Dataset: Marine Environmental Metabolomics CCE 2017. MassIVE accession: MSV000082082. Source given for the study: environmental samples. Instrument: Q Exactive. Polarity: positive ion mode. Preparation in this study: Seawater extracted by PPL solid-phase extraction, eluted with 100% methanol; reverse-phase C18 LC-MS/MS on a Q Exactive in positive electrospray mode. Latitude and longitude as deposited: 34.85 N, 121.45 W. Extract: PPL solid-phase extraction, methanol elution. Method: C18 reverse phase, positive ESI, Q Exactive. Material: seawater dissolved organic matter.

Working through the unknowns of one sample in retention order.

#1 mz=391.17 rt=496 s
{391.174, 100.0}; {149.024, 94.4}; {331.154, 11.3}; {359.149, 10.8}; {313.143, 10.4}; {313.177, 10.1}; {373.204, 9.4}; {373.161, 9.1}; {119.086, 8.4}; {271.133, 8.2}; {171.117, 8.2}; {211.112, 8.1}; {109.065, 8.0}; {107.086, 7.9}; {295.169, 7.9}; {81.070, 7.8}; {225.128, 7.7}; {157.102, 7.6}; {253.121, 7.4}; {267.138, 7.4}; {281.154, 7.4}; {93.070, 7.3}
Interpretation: Fragments with one fitting formula: 171.117 C13H15+, 119.086 C9H11+, 109.065 C7H9O+, 107.086 C8H11+, 81.070 C6H9+. No formula scored well. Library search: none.

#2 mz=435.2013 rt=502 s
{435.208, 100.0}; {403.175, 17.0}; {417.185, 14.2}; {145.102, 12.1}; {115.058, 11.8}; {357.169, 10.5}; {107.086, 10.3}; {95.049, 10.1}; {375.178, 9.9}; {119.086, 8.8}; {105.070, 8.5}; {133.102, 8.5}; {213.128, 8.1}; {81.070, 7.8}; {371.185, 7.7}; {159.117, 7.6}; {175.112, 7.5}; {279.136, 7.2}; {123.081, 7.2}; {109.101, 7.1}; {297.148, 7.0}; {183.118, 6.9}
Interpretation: Fragments with one fitting formula: 119.086 C9H11+, 107.086 C8H11+, 105.070 C8H9+, 95.049 C6H7O+, 81.070 C6H9+. No formula scored well. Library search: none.

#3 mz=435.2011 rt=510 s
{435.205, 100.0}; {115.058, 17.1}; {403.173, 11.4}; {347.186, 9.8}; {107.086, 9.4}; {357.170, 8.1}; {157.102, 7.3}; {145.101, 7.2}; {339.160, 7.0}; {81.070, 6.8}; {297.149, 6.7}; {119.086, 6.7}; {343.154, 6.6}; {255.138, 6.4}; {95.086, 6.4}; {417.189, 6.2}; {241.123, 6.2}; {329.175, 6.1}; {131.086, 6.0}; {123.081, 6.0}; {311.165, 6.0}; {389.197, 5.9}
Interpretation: Fragments with one fitting formula: 131.086 C10H11+, 119.086 C9H11+, 107.086 C8H11+, 95.086 C7H11+, 81.070 C6H9+. No formula scored well. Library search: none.

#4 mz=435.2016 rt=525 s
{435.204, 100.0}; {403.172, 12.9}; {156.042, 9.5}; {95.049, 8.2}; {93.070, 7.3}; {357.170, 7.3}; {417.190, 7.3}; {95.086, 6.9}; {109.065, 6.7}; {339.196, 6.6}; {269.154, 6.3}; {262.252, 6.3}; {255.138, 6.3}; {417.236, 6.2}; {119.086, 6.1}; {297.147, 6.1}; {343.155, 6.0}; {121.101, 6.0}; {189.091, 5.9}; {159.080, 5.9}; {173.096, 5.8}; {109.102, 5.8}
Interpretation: Fragments with one fitting formula: 119.086 C9H11+, 109.065 C7H9O+, 95.086 C7H11+, 95.049 C6H7O+, 93.070 C7H9+. No formula scored well. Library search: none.

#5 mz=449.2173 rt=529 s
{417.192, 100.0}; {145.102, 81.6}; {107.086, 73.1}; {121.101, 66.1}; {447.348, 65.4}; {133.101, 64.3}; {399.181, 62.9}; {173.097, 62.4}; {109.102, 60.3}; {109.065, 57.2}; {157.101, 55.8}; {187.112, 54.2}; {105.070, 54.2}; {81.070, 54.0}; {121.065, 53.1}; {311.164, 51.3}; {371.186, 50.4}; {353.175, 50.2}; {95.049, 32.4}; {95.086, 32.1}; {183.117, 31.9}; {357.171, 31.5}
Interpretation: Fragments with one fitting formula: 121.101 C9H13+, 109.102 C8H13+, 109.065 C7H9O+, 107.086 C8H11+, 105.070 C8H9+. No formula scored well. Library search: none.

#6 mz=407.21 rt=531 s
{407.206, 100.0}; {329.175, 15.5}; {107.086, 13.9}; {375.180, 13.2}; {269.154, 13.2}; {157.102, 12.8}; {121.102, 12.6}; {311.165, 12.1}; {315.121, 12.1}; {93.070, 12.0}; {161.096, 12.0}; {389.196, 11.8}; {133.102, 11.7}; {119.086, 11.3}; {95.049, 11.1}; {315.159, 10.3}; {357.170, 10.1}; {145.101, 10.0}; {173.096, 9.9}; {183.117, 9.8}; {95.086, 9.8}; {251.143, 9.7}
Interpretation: Probably not a sample metabolite as such: calcium adduct ion, CaC16H36N4O3Cl+.

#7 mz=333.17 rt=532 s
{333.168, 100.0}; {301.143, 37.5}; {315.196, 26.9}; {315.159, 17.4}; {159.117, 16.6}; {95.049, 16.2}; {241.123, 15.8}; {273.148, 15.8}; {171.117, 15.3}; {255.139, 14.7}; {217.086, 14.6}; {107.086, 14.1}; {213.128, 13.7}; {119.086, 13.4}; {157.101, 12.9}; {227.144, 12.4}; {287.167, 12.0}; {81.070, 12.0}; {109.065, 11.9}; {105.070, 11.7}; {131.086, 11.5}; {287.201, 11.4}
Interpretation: Fragments with one fitting formula: 171.117 C13H15+, 159.117 C12H15+, 119.086 C9H11+, 107.086 C8H11+, 95.049 C6H7O+. No formula scored well. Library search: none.

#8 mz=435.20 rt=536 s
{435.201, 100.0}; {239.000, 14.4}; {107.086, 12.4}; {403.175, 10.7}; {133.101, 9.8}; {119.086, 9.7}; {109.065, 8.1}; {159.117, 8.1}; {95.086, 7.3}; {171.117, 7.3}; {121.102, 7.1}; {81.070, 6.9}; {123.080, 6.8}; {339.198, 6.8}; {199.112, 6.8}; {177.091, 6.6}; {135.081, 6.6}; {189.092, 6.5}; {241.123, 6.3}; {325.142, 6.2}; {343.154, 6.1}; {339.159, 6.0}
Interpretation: Fragments with one fitting formula: 159.117 C12H15+, 119.086 C9H11+, 109.065 C7H9O+, 107.086 C8H11+, 95.086 C7H11+. No formula scored well. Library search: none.

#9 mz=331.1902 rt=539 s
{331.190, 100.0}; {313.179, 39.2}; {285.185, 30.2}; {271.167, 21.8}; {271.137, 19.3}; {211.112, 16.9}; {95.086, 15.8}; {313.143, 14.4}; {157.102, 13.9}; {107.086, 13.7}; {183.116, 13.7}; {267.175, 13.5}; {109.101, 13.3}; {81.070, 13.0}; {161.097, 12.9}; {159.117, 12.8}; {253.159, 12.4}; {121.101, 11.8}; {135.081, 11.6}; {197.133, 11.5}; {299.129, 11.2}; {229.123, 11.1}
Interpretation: Fragments with one fitting formula: 159.117 C12H15+, 109.101 C8H13+, 107.086 C8H11+, 95.086 C7H11+, 81.070 C6H9+. No formula scored well. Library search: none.

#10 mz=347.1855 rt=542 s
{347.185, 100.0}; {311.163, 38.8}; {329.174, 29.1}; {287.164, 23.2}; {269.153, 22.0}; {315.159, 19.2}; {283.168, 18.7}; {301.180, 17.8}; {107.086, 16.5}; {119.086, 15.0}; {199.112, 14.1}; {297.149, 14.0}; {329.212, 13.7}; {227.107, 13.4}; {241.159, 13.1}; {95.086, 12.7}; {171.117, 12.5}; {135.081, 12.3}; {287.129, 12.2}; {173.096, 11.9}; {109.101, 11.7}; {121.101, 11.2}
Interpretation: Fragments with one fitting formula: 171.117 C13H15+, 135.081 C9H11O+, 119.086 C9H11+, 107.086 C8H11+, 95.086 C7H11+. No formula scored well. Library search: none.

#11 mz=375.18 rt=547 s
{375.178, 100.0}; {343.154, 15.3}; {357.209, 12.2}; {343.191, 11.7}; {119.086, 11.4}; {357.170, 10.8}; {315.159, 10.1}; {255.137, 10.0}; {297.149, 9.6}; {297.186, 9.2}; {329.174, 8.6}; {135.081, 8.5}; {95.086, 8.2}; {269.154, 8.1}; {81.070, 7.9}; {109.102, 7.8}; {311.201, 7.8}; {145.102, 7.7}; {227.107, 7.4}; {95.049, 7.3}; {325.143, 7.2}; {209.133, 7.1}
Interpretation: Fragments with one fitting formula: 135.081 C9H11O+, 119.086 C9H11+, 109.102 C8H13+, 95.086 C7H11+, 81.070 C6H9+. No formula scored well. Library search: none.

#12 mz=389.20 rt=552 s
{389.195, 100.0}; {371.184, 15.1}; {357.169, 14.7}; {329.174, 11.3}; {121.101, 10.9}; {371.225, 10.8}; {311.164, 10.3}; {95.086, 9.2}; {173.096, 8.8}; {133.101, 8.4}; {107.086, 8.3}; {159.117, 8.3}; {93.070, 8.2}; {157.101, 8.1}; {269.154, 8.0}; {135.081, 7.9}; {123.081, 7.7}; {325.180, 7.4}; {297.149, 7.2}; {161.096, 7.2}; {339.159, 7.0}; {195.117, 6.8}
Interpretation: Fragments with one fitting formula: 159.117 C12H15+, 121.101 C9H13+, 107.086 C8H11+, 95.086 C7H11+, 93.070 C7H9+. No formula scored well. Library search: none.

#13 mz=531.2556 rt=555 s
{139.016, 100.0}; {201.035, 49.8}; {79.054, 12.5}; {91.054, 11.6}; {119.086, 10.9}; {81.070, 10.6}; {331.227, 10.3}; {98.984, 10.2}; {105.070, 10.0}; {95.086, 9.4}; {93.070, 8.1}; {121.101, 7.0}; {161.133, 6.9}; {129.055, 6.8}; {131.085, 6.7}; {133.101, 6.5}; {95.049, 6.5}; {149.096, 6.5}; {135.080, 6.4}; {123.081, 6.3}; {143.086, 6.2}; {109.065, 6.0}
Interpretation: Fragments with one fitting formula: 119.086 C9H11+, 105.070 C8H9+, 91.054 C7H7+, 81.070 C6H9+, 79.054 C6H7+. No formula scored well. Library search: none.

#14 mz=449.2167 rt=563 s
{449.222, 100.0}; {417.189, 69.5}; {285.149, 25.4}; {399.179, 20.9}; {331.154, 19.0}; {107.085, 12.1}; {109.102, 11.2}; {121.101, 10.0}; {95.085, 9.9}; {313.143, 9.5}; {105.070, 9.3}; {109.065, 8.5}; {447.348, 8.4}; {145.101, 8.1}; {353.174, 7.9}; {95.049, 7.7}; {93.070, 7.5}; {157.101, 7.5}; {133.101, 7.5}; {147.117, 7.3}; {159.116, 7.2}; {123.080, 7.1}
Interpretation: Fragments with one fitting formula: 121.101 C9H13+, 109.102 C8H13+, 107.085 C8H11+, 105.070 C8H9+, 95.085 C7H11+. No formula scored well. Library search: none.

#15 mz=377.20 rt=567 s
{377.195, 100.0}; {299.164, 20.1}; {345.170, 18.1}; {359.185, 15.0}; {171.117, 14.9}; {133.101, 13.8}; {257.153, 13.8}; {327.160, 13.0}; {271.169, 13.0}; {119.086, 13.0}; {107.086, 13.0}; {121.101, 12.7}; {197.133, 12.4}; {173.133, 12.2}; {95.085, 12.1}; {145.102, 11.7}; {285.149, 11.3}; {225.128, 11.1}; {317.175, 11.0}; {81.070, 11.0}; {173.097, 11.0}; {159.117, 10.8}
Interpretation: Probably not a sample metabolite as such: calcium adduct ion, CaC17H36NO3Cl+.

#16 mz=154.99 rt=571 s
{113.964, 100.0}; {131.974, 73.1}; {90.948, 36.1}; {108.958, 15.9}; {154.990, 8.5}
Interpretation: Probably not a sample metabolite as such: iron adduct ion, FeC4H7N2O+.

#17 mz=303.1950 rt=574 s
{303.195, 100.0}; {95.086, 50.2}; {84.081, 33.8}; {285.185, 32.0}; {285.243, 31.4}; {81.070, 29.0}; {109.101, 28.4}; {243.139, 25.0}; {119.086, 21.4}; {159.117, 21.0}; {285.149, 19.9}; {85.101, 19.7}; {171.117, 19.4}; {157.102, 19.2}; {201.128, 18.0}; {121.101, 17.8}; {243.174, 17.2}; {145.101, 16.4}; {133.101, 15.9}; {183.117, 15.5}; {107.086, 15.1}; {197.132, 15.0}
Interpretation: Fragments with one fitting formula: 119.086 C9H11+, 109.101 C8H13+, 95.086 C7H11+, 84.081 C5H10N+, 81.070 C6H9+. No formula scored well. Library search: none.

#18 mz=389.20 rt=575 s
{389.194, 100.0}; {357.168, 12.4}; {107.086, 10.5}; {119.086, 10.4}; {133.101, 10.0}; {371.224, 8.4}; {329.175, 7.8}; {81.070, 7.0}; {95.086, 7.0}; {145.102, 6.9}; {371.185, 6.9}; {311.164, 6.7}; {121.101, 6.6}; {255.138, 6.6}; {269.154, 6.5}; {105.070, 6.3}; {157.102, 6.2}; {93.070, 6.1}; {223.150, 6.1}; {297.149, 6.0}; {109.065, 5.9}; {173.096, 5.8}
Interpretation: Probably not a sample metabolite as such: calcium adduct ion, CaC18H36NO3Cl+.

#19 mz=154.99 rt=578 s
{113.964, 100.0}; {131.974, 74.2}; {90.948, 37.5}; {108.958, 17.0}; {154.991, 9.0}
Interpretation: Probably not a sample metabolite as such: iron adduct ion, FeC4H7N2O+.

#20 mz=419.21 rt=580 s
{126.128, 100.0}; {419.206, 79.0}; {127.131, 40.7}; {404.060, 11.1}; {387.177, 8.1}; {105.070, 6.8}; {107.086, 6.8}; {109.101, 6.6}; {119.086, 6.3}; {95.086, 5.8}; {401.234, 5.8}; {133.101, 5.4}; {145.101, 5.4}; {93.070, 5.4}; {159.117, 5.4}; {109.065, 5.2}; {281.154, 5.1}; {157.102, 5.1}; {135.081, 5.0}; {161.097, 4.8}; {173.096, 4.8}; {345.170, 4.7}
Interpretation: Fragments with one fitting formula: 126.128 C8H16N+, 119.086 C9H11+, 109.101 C8H13+, 107.086 C8H11+, 105.070 C8H9+. No formula scored well. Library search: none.

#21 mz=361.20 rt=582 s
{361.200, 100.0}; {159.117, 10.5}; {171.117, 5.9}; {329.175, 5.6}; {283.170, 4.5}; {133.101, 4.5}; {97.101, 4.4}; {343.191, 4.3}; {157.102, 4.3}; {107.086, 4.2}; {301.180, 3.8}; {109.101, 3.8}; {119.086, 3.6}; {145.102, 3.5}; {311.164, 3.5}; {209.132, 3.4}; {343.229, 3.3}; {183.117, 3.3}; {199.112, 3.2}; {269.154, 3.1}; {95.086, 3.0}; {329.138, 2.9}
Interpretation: Fragments with one fitting formula: 171.117 C13H15+, 159.117 C12H15+, 109.101 C8H13+, 107.086 C8H11+, 97.101 C7H13+. No formula scored well. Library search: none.

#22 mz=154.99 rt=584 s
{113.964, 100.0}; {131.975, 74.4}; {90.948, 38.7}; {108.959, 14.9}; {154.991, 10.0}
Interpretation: Probably not a sample metabolite as such: iron adduct ion, FeC4H7N2O+.
